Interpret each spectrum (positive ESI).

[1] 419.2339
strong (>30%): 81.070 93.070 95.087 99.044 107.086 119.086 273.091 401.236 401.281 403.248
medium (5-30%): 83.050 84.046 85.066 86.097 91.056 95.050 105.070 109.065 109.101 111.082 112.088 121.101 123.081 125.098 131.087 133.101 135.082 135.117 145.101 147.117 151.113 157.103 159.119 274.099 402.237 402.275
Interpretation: By mass alone: 119.086 C9H11+, 109.101 C8H13+, 107.086 C8H11+, 105.070 C8H9+, 95.050 C6H7O+, 93.070 C7H9+, 86.097 C5H12N+, 84.046 C4H6NO+, 81.070 C6H9+. Possible markers: 86.097 (leucine or isoleucine immonium), 84.046 (glutamate or glutamine fragment). Elutes at 3.6 min.

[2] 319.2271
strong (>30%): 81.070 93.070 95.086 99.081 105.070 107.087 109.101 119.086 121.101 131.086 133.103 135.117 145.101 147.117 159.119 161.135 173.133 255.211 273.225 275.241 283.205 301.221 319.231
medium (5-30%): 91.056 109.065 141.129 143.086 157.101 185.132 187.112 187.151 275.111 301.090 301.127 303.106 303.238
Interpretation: Ion formula C20H31O3+; adduct and structure open. Confidence 1.00. Elutes at 4.1 min.
Annotated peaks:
- 319.231 = C20H31O3+ (precursor)
- 283.205 = C20H27O+ (2 H2O lost)
- 255.211 = C19H27+ (CH2O2 + H2O lost)
- 187.112 = C13H15O+ (C7H16O2 lost)
- 185.132 = C14H17+ (C6H14O3 lost)
- 173.133 = C13H17+ (C7H14O3 lost)
- 157.101 = C12H13+ (C8H18O3 lost)
- 143.086 = C11H11+ (C9H20O3 lost)
- 131.086 = C10H11+ (C10H20O3 lost)
- 119.086 = C9H11+
- 109.101 = C8H13+
- 109.065 = C7H9O+
- 105.070 = C8H9+
- 99.081 = C6H11O+
- 95.086 = C7H11+
- 93.070 = C7H9+
- 81.070 = C6H9+
Possible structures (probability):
- C=C1CCC2C(C)(C(=O)O)CCCC2(C)C1CCC(=CCO)CO as [M+H-H2O]+: 0.18
- Steviol, C=C1CC23CCC4C(C)(C(=O)O)CCCC4(C)C2CCC1(O)C3 as [M+H]+: 0.03
- not listed: 0.79

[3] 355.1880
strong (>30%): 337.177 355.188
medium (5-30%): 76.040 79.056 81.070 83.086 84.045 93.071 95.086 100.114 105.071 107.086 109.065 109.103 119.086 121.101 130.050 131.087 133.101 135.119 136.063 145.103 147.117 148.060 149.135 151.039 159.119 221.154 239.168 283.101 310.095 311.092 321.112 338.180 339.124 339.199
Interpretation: C20H28NaO4+; most likely C20H28O4 as [M+Na]+. No structure assigned. Confidence 0.76. Elutes at 3.9 min.
Annotated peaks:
- 355.188 = C20H28NaO4+ (precursor)
- 337.177 = C20H26NaO3+ (H2O lost)
- 221.154 = C14H21O2+ (C6H7NaO2 lost)
- 151.039 = C8H7O3+
- 119.086 = C9H11+
- 109.065 = C7H9O+
- 107.086 = C8H11+
- 95.086 = C7H11+
- 83.086 = C6H11+
- 81.070 = C6H9+

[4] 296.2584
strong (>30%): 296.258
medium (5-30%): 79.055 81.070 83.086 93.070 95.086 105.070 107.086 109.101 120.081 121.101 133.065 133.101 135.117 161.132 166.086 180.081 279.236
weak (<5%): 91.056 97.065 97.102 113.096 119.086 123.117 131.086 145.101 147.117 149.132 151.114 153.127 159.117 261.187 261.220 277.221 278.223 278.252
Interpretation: Best ion formula, uncertain: C18H34NO2+. Confidence 0.80. Elutes at 4.0 min.
Annotated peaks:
- 296.258 = C18H34NO2+ (precursor)
- 278.223 = C18H30O2+•
- 261.220 = C18H29O+ (H2O + NH3 lost)
- 161.132 = C12H17+ (C6H17NO2 lost)
- 153.127 = C10H17O+ (C8H17NO lost)
- 149.132 = C11H17+ (C7H17NO2 lost)
- 133.065 = C9H9O+ (C9H25NO lost)
- 131.086 = C10H11+ (C8H23NO2 lost)
- 123.117 = C9H15+ (C9H19NO2 lost)
- 120.081 = C8H10N+ (C10H24O2 lost)
- 119.086 = C9H11+ (C9H23NO2 lost)
- 113.096 = C7H13O+ (C11H21NO lost)
- 109.101 = C8H13+ (C10H21NO2 lost)
- 107.086 = C8H11+ (C10H23NO2 lost)
- 105.070 = C8H9+ (C10H25NO2 lost)
- 97.102 = C7H13+ (C11H21NO2 lost)
- 97.065 = C6H9O+ (C12H25NO lost)
- 95.086 = C7H11+
- 93.070 = C7H9+
- 83.086 = C6H11+
- 81.070 = C6H9+
- 79.055 = C6H7+

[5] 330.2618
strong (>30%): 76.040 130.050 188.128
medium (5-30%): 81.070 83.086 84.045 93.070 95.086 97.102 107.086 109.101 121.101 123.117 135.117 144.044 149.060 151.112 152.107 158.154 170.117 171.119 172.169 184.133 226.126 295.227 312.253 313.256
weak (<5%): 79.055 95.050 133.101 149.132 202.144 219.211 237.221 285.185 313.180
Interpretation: Best ion formula, uncertain: C18H36NO4+. Confidence 0.59. Elutes at 3.7 min.
Annotated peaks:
- 312.253 = C18H34NO3+ (H2O lost)
- 295.227 = C18H31O3+ (H2O + NH3 lost)
- 237.221 = C16H29O+ (C2H7NO3 lost)
- 219.211 = C16H27+ (C2H9NO4 lost)
- 202.144 = C10H20NO3+ (C8H16O lost)
- 188.128 = C9H18NO3+ (C9H18O lost)
- 184.133 = C10H18NO2+ (C8H18O2 lost)
- 172.169 = C10H22NO+ (C8H14O3 lost)
- 170.117 = C9H16NO2+ (C9H20O2 lost)
- 158.154 = C9H20NO+ (C9H16O3 lost)
- 152.107 = C9H14NO+ (C9H22O3 lost)
- 151.112 = C10H15O+ (C8H21NO3 lost)
- 149.132 = C11H17+ (C7H19NO4 lost)
- 149.060 = C9H9O2+ (C9H27NO2 lost)
- 130.050 = C5H8NO3+
- 123.117 = C9H15+
- 109.101 = C8H13+
- 107.086 = C8H11+
- 97.102 = C7H13+
- 95.086 = C7H11+
- 95.050 = C6H7O+
- 93.070 = C7H9+
- 84.045 = C4H6NO+
- 83.086 = C6H11+
- 81.070 = C6H9+
- 79.055 = C6H7+
- 76.040 = C2H6NO2+

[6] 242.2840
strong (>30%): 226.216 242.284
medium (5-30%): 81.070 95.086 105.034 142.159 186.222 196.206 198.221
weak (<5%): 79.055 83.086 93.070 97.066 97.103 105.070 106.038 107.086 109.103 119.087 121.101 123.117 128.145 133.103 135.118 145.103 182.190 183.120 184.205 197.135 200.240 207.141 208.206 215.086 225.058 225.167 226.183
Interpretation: Best ion formula, uncertain: C16H36N+. Elutes at 3.9 min.

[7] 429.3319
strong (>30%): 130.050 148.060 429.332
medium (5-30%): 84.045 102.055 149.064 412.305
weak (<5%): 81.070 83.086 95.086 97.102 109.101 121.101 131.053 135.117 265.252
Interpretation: Tentatively the lipid FA 18:1 amide of glutamic acid (C23H41NO5, [M+NH4]+). Confidence 0.62. Elutes at 4.0 min.
Annotated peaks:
- 429.332 = C23H45N2O5+ (precursor)
- 412.305 = C23H42NO5+ (NH3 lost)
- 148.060 = C5H10NO4+
- 130.050 = C5H8NO3+
- 102.055 = C4H8NO2+
- 95.086 = C7H11+
- 84.045 = C4H6NO+

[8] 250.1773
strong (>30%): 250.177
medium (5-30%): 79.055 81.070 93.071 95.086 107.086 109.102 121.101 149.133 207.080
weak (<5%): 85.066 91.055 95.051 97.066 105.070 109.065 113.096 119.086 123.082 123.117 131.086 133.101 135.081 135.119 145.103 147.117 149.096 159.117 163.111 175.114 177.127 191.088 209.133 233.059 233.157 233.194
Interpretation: Tentatively 13-aminotridec-8-enoic acid, NCCCCC=CCCCCCCC(=O)O or a related isomer (C13H25NO2, [M+Na]+). Likely class: Fatty Acyls. Another ion of the same compound would help confirm this. Confidence 0.62. Elutes at 4.0 min.
Annotated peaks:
- 250.177 = C13H25NNaO2+ (precursor)
- 177.127 = C12H17O+ (CH8NNaO lost)
- 163.111 = C11H15O+ (C2H10NNaO lost)
- 149.133 = C11H17+ (C2H8NNaO2 lost)
- 149.096 = C10H13O+ (C3H12NNaO lost)
- 135.081 = C9H11O+ (C4H14NNaO lost)
- 131.086 = C10H11+ (C3H14NNaO2 lost)
- 123.117 = C9H15+ (C4H10NNaO2 lost)
- 119.086 = C9H11+ (C4H14NNaO2 lost)
- 113.096 = C7H13O+ (C6H12NNaO lost)
- 109.102 = C8H13+ (C5H12NNaO2 lost)
- 109.065 = C7H9O+ (C6H16NNaO lost)
- 107.086 = C8H11+ (C5H14NNaO2 lost)
- 105.070 = C8H9+ (C5H16NNaO2 lost)
- 95.086 = C7H11+ (C6H14NNaO2 lost)
- 91.055 = C7H7+ (C6H18NNaO2 lost)
- 85.066 = C5H9O+ (C8H16NNaO lost)
- 81.070 = C6H9+ (C7H16NNaO2 lost)
- 79.055 = C6H7+ (C7H18NNaO2 lost)

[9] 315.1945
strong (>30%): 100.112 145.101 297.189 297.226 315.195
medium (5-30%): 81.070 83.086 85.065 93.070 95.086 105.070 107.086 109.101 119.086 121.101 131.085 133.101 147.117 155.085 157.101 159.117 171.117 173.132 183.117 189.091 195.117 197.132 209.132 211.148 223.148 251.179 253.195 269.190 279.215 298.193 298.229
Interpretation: Ion formula C20H27O3+; adduct and structure open. Confidence 0.99. Elutes at 3.8 min.
Annotated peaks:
- 315.195 = C20H27O3+ (precursor)
- 269.190 = C19H25O+ (CH2O2 lost)
- 253.195 = C19H25+ (CH2O3 lost)
- 251.179 = C19H23+ (CH2O2 + H2O lost)
- 223.148 = C17H19+ (C3H8O3 lost)
- 211.148 = C16H19+ (C4H8O3 lost)
- 209.132 = C16H17+ (C4H10O3 lost)
- 197.132 = C15H17+ (C5H10O3 lost)
- 195.117 = C15H15+ (C5H12O3 lost)
- 189.091 = C12H13O2+ (C8H14O lost)
- 183.117 = C14H15+ (C6H12O3 lost)
- 173.132 = C13H17+ (C7H10O3 lost)
- 171.117 = C13H15+ (C7H12O3 lost)
- 157.101 = C12H13+ (C8H14O3 lost)
- 155.085 = C12H11+ (C8H16O3 lost)
- 131.085 = C10H11+ (C10H16O3 lost)
- 119.086 = C9H11+ (C11H16O3 lost)
- 109.101 = C8H13+
- 107.086 = C8H11+
- 105.070 = C8H9+
- 95.086 = C7H11+
- 93.070 = C7H9+
- 85.065 = C5H9O+
- 83.086 = C6H11+
- 81.070 = C6H9+

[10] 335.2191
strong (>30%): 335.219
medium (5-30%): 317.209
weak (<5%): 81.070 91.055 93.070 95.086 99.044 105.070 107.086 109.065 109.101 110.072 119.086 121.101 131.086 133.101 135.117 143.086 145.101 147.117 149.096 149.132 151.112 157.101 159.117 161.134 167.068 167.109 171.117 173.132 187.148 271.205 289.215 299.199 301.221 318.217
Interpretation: Ranked ion formulas (unconfirmed): C18H32NaO4+ 0.26. Losses from the precursor: H2O to 317.209, 2 H2O to 299.199, CH2O2 to 289.215, CH2O2 + H2O to 271.205. By mass alone: 173.132 C13H17+, 149.132 C11H17+, 131.086 C10H11+, 119.086 C9H11+, 109.101 C8H13+, 107.086 C8H11+, 105.070 C8H9+, 95.086 C7H11+, 93.070 C7H9+, 91.055 C7H7+, 81.070 C6H9+. Elutes at 3.8 min.

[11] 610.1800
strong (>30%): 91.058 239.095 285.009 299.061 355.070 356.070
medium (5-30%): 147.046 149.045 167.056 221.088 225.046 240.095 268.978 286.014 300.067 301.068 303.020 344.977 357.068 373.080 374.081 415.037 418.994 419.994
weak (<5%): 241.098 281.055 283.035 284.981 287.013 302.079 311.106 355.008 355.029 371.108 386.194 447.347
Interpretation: Reads as siloxane background ion. Confidence 0.95. Elutes at 3.7 min.

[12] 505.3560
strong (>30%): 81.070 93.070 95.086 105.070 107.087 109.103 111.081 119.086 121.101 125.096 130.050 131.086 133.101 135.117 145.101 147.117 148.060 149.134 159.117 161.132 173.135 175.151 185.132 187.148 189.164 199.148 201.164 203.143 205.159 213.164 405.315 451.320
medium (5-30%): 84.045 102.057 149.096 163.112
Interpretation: C30H49O6+; most likely C30H48O6 as [M+H]+. No structure assigned. Likely class: Prenol lipids. Confidence 0.95. Elutes at 4.2 min.
Annotated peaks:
- 451.320 = C30H43O3+ (3 H2O lost)
- 405.315 = C29H41O+ (CH8O5 lost)
- 213.164 = C16H21+
- 205.159 = C14H21O+
- 203.143 = C14H19O+
- 201.164 = C15H21+
- 199.148 = C15H19+
- 189.164 = C14H21+
- 187.148 = C14H19+
- 185.132 = C14H17+
- 163.112 = C11H15O+
- 161.132 = C12H17+
- 149.096 = C10H13O+
- 131.086 = C10H11+
- 125.096 = C8H13O+
- 119.086 = C9H11+
- 111.081 = C7H11O+
- 105.070 = C8H9+
- 95.086 = C7H11+
- 93.070 = C7H9+
- 81.070 = C6H9+
Possible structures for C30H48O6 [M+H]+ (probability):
- Myrianthic acid, CC1CCC2(C(=O)O)CCC3(C)C(=CCC4C5(C)CC(O)C(O)C(C)(CO)C5CCC43C)C2C1(C)O: 0.06
- CC1(C)CCC23C(=O)OC4(CCC5C6(C)CC(O)C(O)C(C)(CO)C6CCC5(C)C4(C)CC2O)C3C1: 0.05
- not listed: 0.89

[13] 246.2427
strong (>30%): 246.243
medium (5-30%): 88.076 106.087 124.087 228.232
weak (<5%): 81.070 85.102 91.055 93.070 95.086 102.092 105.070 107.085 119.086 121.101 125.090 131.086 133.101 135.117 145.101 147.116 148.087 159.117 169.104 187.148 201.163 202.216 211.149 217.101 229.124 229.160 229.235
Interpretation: Ion formula C14H32NO2+; adduct and structure open. Elutes at 3.6 min.

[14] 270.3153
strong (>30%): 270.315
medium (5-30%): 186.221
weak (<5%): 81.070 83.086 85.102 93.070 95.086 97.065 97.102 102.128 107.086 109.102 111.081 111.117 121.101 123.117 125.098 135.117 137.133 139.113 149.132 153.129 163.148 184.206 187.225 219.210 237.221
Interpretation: Ion formula C18H40N+; adduct and structure open. Elutes at 3.8 min.

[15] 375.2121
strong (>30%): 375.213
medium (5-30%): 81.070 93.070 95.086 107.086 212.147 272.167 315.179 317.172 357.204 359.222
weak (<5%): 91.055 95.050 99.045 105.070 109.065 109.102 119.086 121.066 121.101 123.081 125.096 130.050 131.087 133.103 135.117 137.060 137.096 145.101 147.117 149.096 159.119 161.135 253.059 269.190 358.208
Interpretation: C20H32NaO5+; most likely C20H32O5 as [M+Na]+. No structure assigned. This scan alone may not settle the call. Confidence 0.70. Elutes at 3.8 min.
Annotated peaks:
- 375.213 = C20H32NaO5+ (precursor)
- 357.204 = C20H30NaO4+ (H2O lost)
- 317.172 = C17H26NaO4+ (C3H6O lost)
- 269.190 = C19H25O+ (CH7NaO4 lost)
- 149.096 = C10H13O+
- 137.096 = C9H13O+
- 137.060 = C8H9O2+
- 125.096 = C8H13O+
- 123.081 = C8H11O+
- 119.086 = C9H11+
- 109.102 = C8H13+
- 109.065 = C7H9O+
- 107.086 = C8H11+
- 105.070 = C8H9+
- 99.045 = C5H7O2+
- 95.086 = C7H11+
- 95.050 = C6H7O+
- 93.070 = C7H9+
- 91.055 = C7H7+
- 81.070 = C6H9+
Possible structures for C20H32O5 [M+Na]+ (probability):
- Thromboxane A2, CCCCCC(O)C=CC1OC2CC(O2)C1CC=CCCCC(=O)O: 0.13
- not listed: 0.87

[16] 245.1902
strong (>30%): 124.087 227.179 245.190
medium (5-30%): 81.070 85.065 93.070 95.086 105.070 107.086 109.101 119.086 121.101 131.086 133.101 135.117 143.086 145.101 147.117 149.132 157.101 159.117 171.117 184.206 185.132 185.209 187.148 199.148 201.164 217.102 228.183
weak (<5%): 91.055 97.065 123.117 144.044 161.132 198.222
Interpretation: Ion formula C17H25O+; adduct and structure open. Confidence 1.00. Elutes at 4.2 min.
Annotated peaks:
- 245.190 = C17H25O+ (precursor)
- 227.179 = C17H23+ (H2O lost)
- 201.164 = C15H21+ (C2H4O lost)
- 199.148 = C15H19+ (C2H6O lost)
- 187.148 = C14H19+ (C3H6O lost)
- 185.132 = C14H17+ (C3H8O lost)
- 171.117 = C13H15+ (C4H10O lost)
- 161.132 = C12H17+ (C5H8O lost)
- 157.101 = C12H13+ (C5H12O lost)
- 149.132 = C11H17+ (C6H8O lost)
- 143.086 = C11H11+ (C6H14O lost)
- 131.086 = C10H11+ (C7H14O lost)
- 123.117 = C9H15+ (C8H10O lost)
- 119.086 = C9H11+ (C8H14O lost)
- 109.101 = C8H13+ (C9H12O lost)
- 107.086 = C8H11+ (C9H14O lost)
- 105.070 = C8H9+ (C9H16O lost)
- 95.086 = C7H11+ (C10H14O lost)
- 93.070 = C7H9+ (C10H16O lost)
- 85.065 = C5H9O+ (C12H16 lost)
- 81.070 = C6H9+ (C11H16O lost)

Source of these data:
Study organism: Homo sapiens
Acquired on: Q Exactive
Preparation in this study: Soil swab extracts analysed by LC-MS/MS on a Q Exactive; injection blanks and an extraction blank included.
Sample metadata: material: soil beneath corpse left hip; treatment: corpse decomposition; health: post rupture; time: 10 days since placement; setting: pine forest
Title: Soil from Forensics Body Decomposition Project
